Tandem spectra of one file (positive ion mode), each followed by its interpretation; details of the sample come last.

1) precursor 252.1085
84.076;13, 94.036;9, 99.040;11, 107.992;10, 108.063;8, 111.057;10, 119.032;14, 125.080;8, 129.101;10, 135.069;12, 136.060;100 <C5H6N5+ (loss of C5H8O3)>, 144.077;9 <C5H10N3O2+ (loss of C5H4N2O)>, 146.103;11, 151.042;12, 152.056;8 <C5H6N5O+ (loss of C5H8O2)>, 155.017;10, 155.064;9, 155.119;9, 164.981;10, 165.973;9, 168.089;9, 181.016;9
-> C10H14N5O3+; most likely C10H13N5O3 as [M+H]+. No structure assigned. Elutes at 0.7 min.
Ranked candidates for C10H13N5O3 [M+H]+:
0.10 cordycepin, Nc1ncnc2c1ncn2C1OC(CO)CC1O
0.05 5'-deoxyadenosine, CC1OC(n2cnc3c(N)ncnc32)C(O)C1O
0.04 Deoxyadenosine, Nc1ncnc2c1ncn2C1CC(O)C(CO)O1
0.04 Oxetanocin A, Nc1ncnc2c1ncn2C1OC(CO)C1CO
0.77 other

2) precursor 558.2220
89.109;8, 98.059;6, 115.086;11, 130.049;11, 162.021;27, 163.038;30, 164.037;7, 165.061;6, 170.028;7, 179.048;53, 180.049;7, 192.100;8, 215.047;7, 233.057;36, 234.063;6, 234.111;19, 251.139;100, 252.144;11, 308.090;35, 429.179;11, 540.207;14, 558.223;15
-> Losses from the precursor: C5H7NO3 to 429.179. By mass alone: 130.049 C5H8NO3+, 115.086 C5H11N2O+. Candidate ion formulas, none certain: C31H32N3O7+ (score 0.15, explains 94%). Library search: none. Elutes at 0.6 min.

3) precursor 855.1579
86.095;12 <C5H12N+>, 97.029;38 <C5H5O2+>, 112.050;100 <C4H6N3O+>, 116.071;14 <C5H10NO2+>, 120.044;12, 127.040;11, 177.009;14, 185.159;14, 193.050;15, 208.083;16, 228.124;12, 231.168;32, 306.055;12, 383.089;19, 420.066;22, 501.024;13, 532.100;25, 533.108;17, 613.291;12, 622.038;24, 623.025;16, 744.116;15
-> Ion formula probably C27H37N8O20P2+. Elutes at 1.3 min.
Ranked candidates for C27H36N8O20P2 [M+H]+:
0.32 Nc1ccn(C2OC(COP(=O)(O)OC3C(COP(=O)(O)OC4C(CO)OC(n5ccc(=O)[nH]c5=O)C4O)OC(n4ccc(N)nc4=O)C3O)C(O)C2O)c(=O)n1
0.12 Nc1ccn(C2OC(COP(=O)(O)OC3C(COP(=O)(O)OC4C(CO)OC(n5ccc(N)nc5=O)C4O)OC(n4ccc(=O)[nH]c4=O)C3O)C(O)C2O)c(=O)n1
0.56 other

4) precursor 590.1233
97.028;5 <C5H5O2+>, 110.040;3, 135.030;10 <C5H3N4O+>, 136.034;2, 136.062;3, 136.997;2, 141.046;2, 152.057;100 <C5H6N5O+>, 153.059;11, 154.098;2, 163.036;2, 165.053;4, 182.087;3, 195.008;3, 202.102;2, 209.058;2, 211.069;3, 227.068;3, 231.042;2, 311.129;2, 312.125;2
-> Tentatively Nc1nc2c(ncn2C2OC(COP(=O)(O)OCC3OC(n4ccc(=O)[nH]c4=O)C(O)C3O)C(O)C2O)c(=O)[nH]1 or a related isomer (C19H24N7O13P, [M+H]+). Elutes at 1.2 min.
Ranked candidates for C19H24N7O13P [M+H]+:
0.10 Nc1nc2c(ncn2C2OC(CO)C(OP(=O)(O)OCC3OC(n4ccc(=O)[nH]c4=O)C(O)C3O)C2O)c(=O)[nH]1
0.06 N=c1nc(O)c2ncn(C3OC(COP(=O)(O)OC4C(O)C(CO)OC4n4ccc(O)nc4=O)C(O)C3O)c2[nH]1
0.05 Nc1nc2c(ncn2C2OC(COP(=O)(O)OC3C(CO)OC(n4ccc(=O)[nH]c4=O)C3O)C(O)C2O)c(=O)[nH]1
0.04 Nc1nc2c(ncn2C2OC(COP(=O)(O)OCC3OC(n4ccc(=O)[nH]c4=O)C(O)C3O)C(O)C2O)c(=O)[nH]1
0.75 other

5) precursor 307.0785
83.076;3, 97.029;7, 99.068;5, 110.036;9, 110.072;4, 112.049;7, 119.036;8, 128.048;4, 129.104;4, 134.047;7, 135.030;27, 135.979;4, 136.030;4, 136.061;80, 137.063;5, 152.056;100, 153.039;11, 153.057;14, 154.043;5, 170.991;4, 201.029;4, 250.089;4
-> By mass alone: 112.049 C4H6N3O+, 97.029 C5H5O2+. Candidate ion formulas, none certain: C11H11N6O5+ (score 0.21, explains 90%). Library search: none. Elutes at 1.5 min.

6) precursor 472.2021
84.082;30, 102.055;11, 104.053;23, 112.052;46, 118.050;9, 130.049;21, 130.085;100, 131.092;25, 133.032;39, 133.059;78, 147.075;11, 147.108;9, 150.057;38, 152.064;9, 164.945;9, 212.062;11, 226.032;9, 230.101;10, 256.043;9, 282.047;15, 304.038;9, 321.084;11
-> By mass alone: 147.075 C5H11N2O3+, 130.049 C5H8NO3+, 118.050 C4H8NO3+, 102.055 C4H8NO2+. No confident formula. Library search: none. Elutes at 0.4 min.

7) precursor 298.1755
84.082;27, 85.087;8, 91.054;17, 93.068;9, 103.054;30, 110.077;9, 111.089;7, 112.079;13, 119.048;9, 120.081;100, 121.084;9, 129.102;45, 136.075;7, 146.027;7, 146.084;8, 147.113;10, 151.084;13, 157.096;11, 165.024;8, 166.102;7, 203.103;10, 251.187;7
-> By mass alone: 120.081 C8H10N+, 103.054 C8H7+, 91.054 C7H7+, 84.082 C5H10N+. Possible markers: 120.081 (phenylalanine immonium), 91.054 (benzyl or tropylium), 84.082 (lysine or pipecolate immonium). Candidate ion formulas, none certain: C14H24N3O4+ (score 0.34, explains 81%). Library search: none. Elutes at 1.5 min.

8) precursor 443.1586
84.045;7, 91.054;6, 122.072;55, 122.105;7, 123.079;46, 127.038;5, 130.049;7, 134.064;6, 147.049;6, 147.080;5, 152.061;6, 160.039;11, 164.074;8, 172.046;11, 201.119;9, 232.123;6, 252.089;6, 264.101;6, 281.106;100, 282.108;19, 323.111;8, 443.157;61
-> Losses from the precursor: C6H10O5 to 281.106. By mass alone: 130.049 C5H8NO3+, 91.054 C7H7+, 84.045 C4H6NO+. No confident formula. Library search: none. Elutes at 1.5 min.

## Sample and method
Sample origin: Solanum tuberosum
Instrument: maXis Impact
Preparation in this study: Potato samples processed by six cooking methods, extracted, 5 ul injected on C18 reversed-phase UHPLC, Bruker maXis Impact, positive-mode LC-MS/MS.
Sample: strain: Purple Majesty; flesh color: Purple; treatment: Steamed; method: C18 reversed-phase, positive polarity, maXis Impact; material: potato tuber
Dataset: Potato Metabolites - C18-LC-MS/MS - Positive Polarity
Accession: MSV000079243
